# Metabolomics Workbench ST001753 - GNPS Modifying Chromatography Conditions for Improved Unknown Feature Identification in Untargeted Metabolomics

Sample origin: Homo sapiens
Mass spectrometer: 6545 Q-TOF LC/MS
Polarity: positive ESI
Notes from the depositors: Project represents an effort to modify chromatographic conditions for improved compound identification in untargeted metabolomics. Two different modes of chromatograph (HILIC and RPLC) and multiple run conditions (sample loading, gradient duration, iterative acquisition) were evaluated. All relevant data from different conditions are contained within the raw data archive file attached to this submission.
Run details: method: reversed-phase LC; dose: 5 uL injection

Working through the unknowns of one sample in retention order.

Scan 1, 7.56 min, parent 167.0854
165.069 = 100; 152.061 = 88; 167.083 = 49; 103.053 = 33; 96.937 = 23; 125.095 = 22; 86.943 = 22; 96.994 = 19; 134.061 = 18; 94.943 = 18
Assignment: Best ion formula, uncertain: C13H11+.

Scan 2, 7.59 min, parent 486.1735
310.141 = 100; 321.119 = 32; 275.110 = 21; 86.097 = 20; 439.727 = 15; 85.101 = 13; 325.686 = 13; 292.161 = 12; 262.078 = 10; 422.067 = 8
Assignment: Candidate ion formulas, none certain: C23H29NNaO9+ (52% of fragment height). Losses from the precursor: C6H8O6 to 310.141. Fragments with one fitting formula: 86.097 C5H12N+, 85.101 C6H13+. Often a marker: 86.097 (leucine or isoleucine immonium); isomers are possible.

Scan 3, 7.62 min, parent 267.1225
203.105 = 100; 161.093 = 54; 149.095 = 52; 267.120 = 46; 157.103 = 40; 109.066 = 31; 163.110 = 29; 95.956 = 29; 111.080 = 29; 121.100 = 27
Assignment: Best ion formula, uncertain: C14H19O5+.

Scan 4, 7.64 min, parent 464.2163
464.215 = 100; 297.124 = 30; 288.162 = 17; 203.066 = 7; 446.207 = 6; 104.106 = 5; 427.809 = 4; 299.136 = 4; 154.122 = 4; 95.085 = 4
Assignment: Fragments with one fitting formula: 104.106 C5H14NO+, 95.085 C7H11+. Often a marker: 104.106 (choline); isomers are possible.

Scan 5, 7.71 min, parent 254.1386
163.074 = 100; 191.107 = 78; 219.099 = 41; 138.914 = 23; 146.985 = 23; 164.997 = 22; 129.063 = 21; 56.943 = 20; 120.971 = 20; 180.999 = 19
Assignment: Best ion formula, uncertain: C13H20NO4+.

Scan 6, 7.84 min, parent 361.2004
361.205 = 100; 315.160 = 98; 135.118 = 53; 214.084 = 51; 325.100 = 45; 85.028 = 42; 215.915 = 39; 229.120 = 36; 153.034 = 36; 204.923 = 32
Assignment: Fragments with one fitting formula: 85.028 C4H5O2+.

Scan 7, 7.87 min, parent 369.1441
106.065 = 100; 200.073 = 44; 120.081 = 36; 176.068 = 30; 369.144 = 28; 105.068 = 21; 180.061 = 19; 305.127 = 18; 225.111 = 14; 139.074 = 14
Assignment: C20H21N2O5+; most likely C20H20N2O5 as [M+H]+. No structure assigned. Estimated probability 0.77.
Annotated peaks: m/z 369.144 C20H21N2O5+ (precursor); m/z 305.127 C19H17N2O2+; m/z 225.111 C12H17O4+; m/z 120.081 C8H10N+; m/z 106.065 C7H8N+
Possible structures for C20H20N2O5 [M+H]+ (probability): 0.34 COC(=O)CCc1ccc(NC2CC(=O)N(c3ccc(O)cc3)C2=O)cc1; 0.05 O=C(O)C(Cc1ccccc1)NC(=O)N1Cc2ccccc2CC1C(=O)O; 0.04 CC(=O)Nc1ccc(CC(=O)OCC(=O)c2ccc(NC(C)=O)cc2)cc1; 0.57 other

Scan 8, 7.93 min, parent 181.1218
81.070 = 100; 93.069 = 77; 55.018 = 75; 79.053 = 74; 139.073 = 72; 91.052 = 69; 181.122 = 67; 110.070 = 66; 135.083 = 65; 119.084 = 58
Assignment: The ion is C11H17O2+. Much of the strong signal is not assigned to this ion.

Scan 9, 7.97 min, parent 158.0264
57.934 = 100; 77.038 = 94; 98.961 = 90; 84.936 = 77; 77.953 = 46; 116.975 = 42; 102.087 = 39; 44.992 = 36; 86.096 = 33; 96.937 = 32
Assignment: Likely inorganic or metal-containing ion. Estimated probability 0.65.

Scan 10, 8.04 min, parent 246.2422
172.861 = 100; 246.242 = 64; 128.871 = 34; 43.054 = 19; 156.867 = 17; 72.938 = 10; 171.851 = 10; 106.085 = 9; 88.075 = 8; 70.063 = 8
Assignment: Best ion formula, uncertain: C14H32NO2+. Much of the strong signal is not assigned to this ion.

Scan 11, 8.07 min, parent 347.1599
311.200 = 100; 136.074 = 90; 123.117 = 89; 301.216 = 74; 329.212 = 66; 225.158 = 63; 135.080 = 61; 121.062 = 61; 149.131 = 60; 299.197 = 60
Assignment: Fragments with one fitting formula: 135.080 C9H11O+, 123.117 C9H15+.

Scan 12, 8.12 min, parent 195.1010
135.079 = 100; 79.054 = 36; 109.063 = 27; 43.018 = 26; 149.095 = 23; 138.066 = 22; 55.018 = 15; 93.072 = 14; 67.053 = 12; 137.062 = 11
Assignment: Best ion formula, uncertain: C11H15O3+. The call may need more than this one scan.

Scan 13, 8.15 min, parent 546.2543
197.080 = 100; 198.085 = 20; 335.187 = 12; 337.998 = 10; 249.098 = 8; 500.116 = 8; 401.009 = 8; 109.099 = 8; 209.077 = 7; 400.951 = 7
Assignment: Best ion formula, uncertain: C25H40NO12+. Estimated probability 0.54.
Annotated peaks: m/z 335.187 C22H25NO2+•; m/z 197.080 C10H13O4+

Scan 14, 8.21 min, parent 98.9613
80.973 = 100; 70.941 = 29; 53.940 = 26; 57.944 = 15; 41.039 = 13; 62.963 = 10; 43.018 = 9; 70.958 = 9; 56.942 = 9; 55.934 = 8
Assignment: Likely inorganic or metal-containing ion. Estimated probability 0.80.

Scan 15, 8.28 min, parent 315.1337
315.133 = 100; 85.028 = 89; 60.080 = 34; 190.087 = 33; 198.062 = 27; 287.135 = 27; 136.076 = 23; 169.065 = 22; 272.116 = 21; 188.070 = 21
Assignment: Best ion formula, uncertain: C17H19N2O4+.

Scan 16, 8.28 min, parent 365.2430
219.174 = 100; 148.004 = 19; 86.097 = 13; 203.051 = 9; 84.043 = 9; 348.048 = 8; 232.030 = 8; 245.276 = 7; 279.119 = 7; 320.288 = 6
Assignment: C20H33N2O4+; most likely C20H32N2O4 as [M+H]+. No structure assigned. Estimated probability 0.75.
Annotated peaks: m/z 219.174 C15H23O+; m/z 86.097 C5H12N+; m/z 84.043 C4H6NO+

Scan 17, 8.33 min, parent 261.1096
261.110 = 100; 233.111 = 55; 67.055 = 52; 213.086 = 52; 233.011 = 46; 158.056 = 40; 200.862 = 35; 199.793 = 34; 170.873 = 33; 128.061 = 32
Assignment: No annotation.

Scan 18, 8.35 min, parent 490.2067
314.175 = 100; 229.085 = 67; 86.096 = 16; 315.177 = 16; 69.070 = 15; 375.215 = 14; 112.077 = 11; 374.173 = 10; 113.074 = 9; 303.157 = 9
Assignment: Losses from the precursor: C6H8O6 to 314.175. Fragments with one fitting formula: 86.096 C5H12N+, 69.070 C5H9+. Often a marker: 86.096 (leucine or isoleucine immonium); isomers are possible.

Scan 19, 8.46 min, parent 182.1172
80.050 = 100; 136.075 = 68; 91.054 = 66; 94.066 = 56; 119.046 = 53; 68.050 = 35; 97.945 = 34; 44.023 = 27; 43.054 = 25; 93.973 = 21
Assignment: C10H16NO2+; most likely C10H15NO2 as [M+H]+. No structure assigned. Estimated probability 0.81.
Annotated peaks: m/z 136.075 C8H10NO+; m/z 94.066 C6H8N+; m/z 91.054 C7H7+; m/z 80.050 C5H6N+; m/z 68.050 C4H6N+; m/z 43.054 C3H7+
Possible structures for C10H15NO2 [M+H]+ (probability): 0.34 Etilefrine, CCNCC(O)c1cccc(O)c1; 0.07 Phlebopine A, CC(C)Cn1c(C=O)ccc1CO; 0.59 other

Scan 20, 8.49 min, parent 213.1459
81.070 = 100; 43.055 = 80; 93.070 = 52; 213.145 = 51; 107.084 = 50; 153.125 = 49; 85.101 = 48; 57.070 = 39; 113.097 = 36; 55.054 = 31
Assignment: Losses from the precursor: C2H4O2 to 153.125. Fragments with one fitting formula: 85.101 C6H13+, 57.070 C4H9+, 43.055 C3H7+.

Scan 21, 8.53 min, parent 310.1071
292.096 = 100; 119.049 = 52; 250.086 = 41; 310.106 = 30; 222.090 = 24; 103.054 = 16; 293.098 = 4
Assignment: Tentatively O=C(O)CCc1nc(-c2ccc(O)cc2)c(-c2ccccc2)o1 or a related isomer (C18H15NO4, [M+H]+). Likely class: Azoles. Estimated probability 0.52.
Annotated peaks: m/z 310.106 C18H16NO4+ (precursor); m/z 292.096 C18H14NO3+; m/z 250.086 C16H12NO2+; m/z 222.090 C15H12NO+; m/z 119.049 C8H7O+; m/z 103.054 C8H7+
Possible structures for C18H15NO4 [M+H]+ (probability): 0.33 O=C(O)CCc1nc(-c2ccc(O)cc2)c(-c2ccccc2)o1; 0.11 O=C(O)CCc1nc(-c2ccccc2)c(-c2ccc(O)cc2)o1; 0.56 other

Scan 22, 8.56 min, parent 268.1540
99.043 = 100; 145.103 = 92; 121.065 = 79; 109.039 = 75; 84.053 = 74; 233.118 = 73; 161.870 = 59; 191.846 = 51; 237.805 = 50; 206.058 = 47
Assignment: Best ion formula, uncertain: C14H22NO4+. Much of the strong signal is not assigned to this ion.

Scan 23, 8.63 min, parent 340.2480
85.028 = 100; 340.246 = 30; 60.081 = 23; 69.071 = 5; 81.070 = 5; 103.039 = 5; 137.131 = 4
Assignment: Likely the lipid CAR 12:2 (C19H33NO4, [M+H]+). Estimated probability 0.78.
Annotated peaks: m/z 340.246 C19H34NO4+ (precursor); m/z 103.039 C4H7O3+; m/z 85.028 C4H5O2+; m/z 81.070 C6H9+; m/z 69.071 C5H9+; m/z 60.081 C3H10N+

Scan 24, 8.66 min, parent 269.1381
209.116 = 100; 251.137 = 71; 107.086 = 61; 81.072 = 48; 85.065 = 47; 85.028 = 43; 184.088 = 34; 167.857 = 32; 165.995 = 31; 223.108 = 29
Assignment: Best ion formula, uncertain: C14H21O5+.

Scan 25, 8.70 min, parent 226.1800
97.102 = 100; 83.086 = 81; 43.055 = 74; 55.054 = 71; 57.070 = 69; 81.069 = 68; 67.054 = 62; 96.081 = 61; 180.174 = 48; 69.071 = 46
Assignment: The ion is C13H24NO2+. Estimated probability 1.00.
Annotated peaks: m/z 180.174 C12H22N+; m/z 96.081 C6H10N+; m/z 83.086 C6H11+; m/z 81.069 C6H9+; m/z 69.071 C5H9+; m/z 67.054 C5H7+; m/z 57.070 C4H9+; m/z 55.054 C4H7+; m/z 43.055 C3H7+

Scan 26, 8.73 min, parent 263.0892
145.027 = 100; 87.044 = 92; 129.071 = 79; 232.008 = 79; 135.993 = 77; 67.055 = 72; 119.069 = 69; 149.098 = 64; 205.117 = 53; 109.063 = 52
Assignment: Best ion formula, uncertain: C12H16NaO5+. Much of the strong signal is not assigned to this ion.

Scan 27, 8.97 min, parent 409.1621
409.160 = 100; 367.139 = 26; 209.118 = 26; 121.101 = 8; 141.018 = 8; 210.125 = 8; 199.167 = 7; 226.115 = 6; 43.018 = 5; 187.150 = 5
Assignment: Fragments with one fitting formula: 141.018 C6H5O4+, 121.101 C9H13+, 43.018 C2H3O+.

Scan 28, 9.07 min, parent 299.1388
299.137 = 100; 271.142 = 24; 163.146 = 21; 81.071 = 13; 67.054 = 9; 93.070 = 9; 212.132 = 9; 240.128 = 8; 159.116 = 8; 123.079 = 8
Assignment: Best ion formula, uncertain: C17H19N2O3+. A better scan would help confirm this.

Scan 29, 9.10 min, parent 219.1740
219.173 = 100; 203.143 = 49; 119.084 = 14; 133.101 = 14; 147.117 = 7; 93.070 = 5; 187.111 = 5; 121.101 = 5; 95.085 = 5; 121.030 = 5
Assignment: The ion is C15H23O+. A better scan would help confirm this. Estimated probability 0.97.
Annotated peaks: m/z 219.173 C15H23O+ (precursor); m/z 203.143 C14H19O+; m/z 147.117 C11H15+; m/z 133.101 C10H13+; m/z 121.101 C9H13+; m/z 95.085 C7H11+; m/z 93.070 C7H9+

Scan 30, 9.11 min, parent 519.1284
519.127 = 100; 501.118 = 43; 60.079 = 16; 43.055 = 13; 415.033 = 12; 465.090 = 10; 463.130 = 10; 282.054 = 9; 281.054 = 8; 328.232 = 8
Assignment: Losses from the precursor: H2O to 501.118. Fragments with one fitting formula: 43.055 C3H7+.
